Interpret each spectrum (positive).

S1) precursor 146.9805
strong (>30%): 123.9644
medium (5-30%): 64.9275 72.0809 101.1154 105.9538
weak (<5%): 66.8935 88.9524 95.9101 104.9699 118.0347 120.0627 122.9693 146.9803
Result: Likely inorganic or metal-containing ion. This scan alone may not settle the call. Estimated probability 0.78. Observed at 4.1 min.

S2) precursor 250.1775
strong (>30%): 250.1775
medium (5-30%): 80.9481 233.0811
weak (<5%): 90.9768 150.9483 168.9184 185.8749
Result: Ion formula C13H25NNaO2+; adduct and structure open. Another ion of the same compound would help confirm this. Observed at 4.1 min.

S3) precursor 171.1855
strong (>30%): 100.1120 [C6H14N+]
medium (5-30%): 72.0810 [C4H10N+] 86.0965 [C5H12N+] 88.9525 89.0708 101.1154 128.1434 [C8H18N+] 142.1465 171.1858 [C10H23N2+ (precursor)]
weak (<5%): 72.0446 113.1072 [C6H13N2+] 130.0170 130.9665 148.0273
Result: C10H23N2+; most likely C10H22N2 as [M+H]+. No structure assigned. Estimated probability 0.88. Observed at 4.0 min.
Ranked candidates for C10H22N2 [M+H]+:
N,N,N',N'-tetraethylethene-1,2-diamine, CCN(C=CN(CC)CC)CC: 0.17
something else: 0.83

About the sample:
Species: Mus sp.
Instrument: Q Exactive
Sample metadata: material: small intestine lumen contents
Data set: Mice GI lumen contents
Tags: Metabolomics, Mice, Mice GI contents
Accession: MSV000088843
